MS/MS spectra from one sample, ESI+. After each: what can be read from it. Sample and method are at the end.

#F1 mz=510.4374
> 494.4140:0.076
> 493.4091:0.163 (C27H57O7+ (NH3 lost))
> 299.2997:0.058
> 283.1747:0.170 (C12H27O7+)
> 177.1121:0.145
> 134.0909:0.047
> 133.0859:0.469
> 117.0927:0.038
> 111.1177:0.029
> 97.1027:0.056
> 89.0602:1.000
> 87.0454:0.050
> 85.1018:0.154 (C6H13+)
> 83.0869:0.055
Interpretation: Tentatively CCCCCCCCCCCCCCCOCCOCCOCCOCCOCCOCCO or a related isomer (C27H56O7, [M+NH4]+). Elutes at 379 s.
Structure candidates for C27H56O7 [M+NH4]+, most likely first: CCCCCCCCCCCCCCCOCCOCCOCCOCCOCCOCCO 0.51; other 0.49

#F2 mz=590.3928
> 510.4363:0.068
> 494.4129:0.164
> 493.4094:0.503 (C27H57O7+ (H3NO3S lost))
> 299.2995:0.073
> 283.1744:0.163 (C12H27O7+)
> 177.1123:0.215 (C8H17O4+)
> 134.0911:0.047
> 133.0860:0.668 (C6H13O3+)
> 117.0913:0.059 (C6H13O2+)
> 97.1016:0.053 (C7H13+)
> 89.0602:1.000 (C4H9O2+)
> 87.0446:0.068 (C4H7O2+)
> 85.1026:0.179
> 83.0869:0.049
Interpretation: Best ion formula, uncertain: C27H60NO10S+. Elutes at 380 s.
Structure candidates for C27H56O10S [M+NH4]+, most likely first: CCCCCCCCCCCCCCCOCCOCCOCCOCCOCCOCCOS(=O)(=O)O 0.49; other 0.51

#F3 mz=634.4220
> 554.4615:0.115
> 538.4389:0.141
> 537.4360:0.288 (C29H61O8+ (H3NO3S lost))
> 471.3646:0.127
> 327.2009:0.074 (C14H31O8+)
> 291.2365:0.084 (C16H35O2S+)
> 177.1121:0.171 (C8H17O4+)
> 133.0860:0.598 (C6H13O3+)
> 117.0925:0.093
> 97.1026:0.057
> 89.0602:1.000 (C4H9O2+)
> 87.0447:0.111 (C4H7O2+)
> 85.1017:0.167 (C6H13+)
> 85.0774:0.055
Interpretation: Best ion formula, uncertain: C29H64NO11S+. A better scan would help confirm this. Elutes at 380 s.

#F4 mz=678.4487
> 598.4891:0.171
> 582.4785:0.111
> 581.4617:0.251 (C31H65O9+ (H3NO3S lost))
> 515.3920:0.186
> 471.3653:0.129
> 371.2271:0.090 (C16H35O9+)
> 299.2937:0.070 (C19H39O2+)
> 177.1122:0.224 (C8H17O4+)
> 133.0860:0.648 (C6H13O3+)
> 117.0913:0.176 (C6H13O2+)
> 89.0602:1.000 (C4H9O2+)
> 87.0455:0.149
> 85.1026:0.167
> 85.0766:0.079
Interpretation: Ion C31H68NO12S+, likely [M+NH4]+ of C31H64O12S; structure open. Elutes at 381 s.
Structure candidates for C31H64O12S [M+NH4]+, most likely first: CCCCCCCCCCCCCCCOCCOCCOCCOCCOCCOCCOCCOCCOS(=O)(=O)O (in silico) 0.17; other 0.83

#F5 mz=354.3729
> 354.3728:1.000 (C23H48NO+ precursor)
> 308.9043:0.010
> 285.2979:0.040
> 284.2946:0.147 (C18H38NO+ (C5H10 lost))
> 284.2663:0.007
> 283.1794:0.008
> 158.1560:0.006
> 133.0871:0.006
> 102.0917:0.015 (C5H12NO+)
> 89.0610:0.008
> 88.1135:0.010
> 88.0762:0.020 (C4H10NO+)
Interpretation: Ion C23H48NO+, likely [M+H]+ of C23H47NO; structure open. Elutes at 382 s.
Structure candidates for C23H47NO [M+H]+, most likely first: amylamine-C18:0, CCCCCCCCCCCCCCCCCC(=O)NCCCCC 0.11; N-(3-methylbutyl)octadecanamide, CCCCCCCCCCCCCCCCCC(=O)NCCC(C)C 0.09; CCCCCCCCCCCCCCCCCC(=O)NCC(C)CC (in silico) 0.07; other 0.73

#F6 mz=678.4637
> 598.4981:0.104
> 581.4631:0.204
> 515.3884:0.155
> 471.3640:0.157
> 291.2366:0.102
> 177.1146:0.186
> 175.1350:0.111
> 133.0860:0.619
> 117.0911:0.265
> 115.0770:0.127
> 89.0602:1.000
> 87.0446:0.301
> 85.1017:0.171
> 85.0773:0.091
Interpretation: Precursor loses HPO3 to 598.4981. Low-mass fragments fit 133.0860 C6H13O3+, 117.0911 C6H13O2+, 89.0602 C4H9O2+, 87.0446 C4H7O2+, 85.1017 C6H13+. Possible markers: 133.0860 (polyethylene glycol unit), 89.0602 (polyethylene glycol unit). Elutes at 384 s.

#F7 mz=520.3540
> 476.3000:0.076
> 475.2968:0.179 (C28H44O4P+ (C2H7N lost))
> 421.2468:0.032
> 420.2382:0.175
> 419.2342:0.392 (C24H36O4P+ (C6H15N lost))
> 365.1851:0.063
> 364.1754:0.389
> 363.1717:1.000 (C20H28O4P+ (C10H23N lost))
> 308.1127:0.193
> 307.1091:0.553 (C16H20O4P+)
> 252.0543:0.084
> 251.0464:0.486 (C12H12O4P+)
> 251.0231:0.030
> 112.0880:0.020
Interpretation: Tentatively bis(2,4-ditert-butylphenyl) ethyl phosphate, CCOP(=O)(Oc1ccc(C(C)(C)C)cc1C(C)(C)C)Oc1ccc(C(C)(C)C)cc1C(C)(C)C (C30H47O4P, [M+NH4]+). Elutes at 386 s.
Structure candidates for C30H47O4P [M+NH4]+, most likely first: bis(2,4-ditert-butylphenyl) ethyl phosphate, CCOP(=O)(Oc1ccc(C(C)(C)C)cc1C(C)(C)C)Oc1ccc(C(C)(C)C)cc1C(C)(C)C 0.67; other 0.33

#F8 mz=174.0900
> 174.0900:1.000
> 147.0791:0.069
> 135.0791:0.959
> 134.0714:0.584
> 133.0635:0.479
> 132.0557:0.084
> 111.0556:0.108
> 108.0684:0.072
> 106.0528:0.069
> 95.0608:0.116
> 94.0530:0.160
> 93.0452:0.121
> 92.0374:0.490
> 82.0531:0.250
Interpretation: Low-mass fragments fit 134.0714 C7H8N3+, 132.0557 C7H6N3+, 95.0608 C5H7N2+. Elutes at 386 s.

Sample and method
Instrument: Q Exactive
Study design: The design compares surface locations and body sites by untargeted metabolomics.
This injection: run type: blank
Study: MS Human habitat Group 3
Keywords: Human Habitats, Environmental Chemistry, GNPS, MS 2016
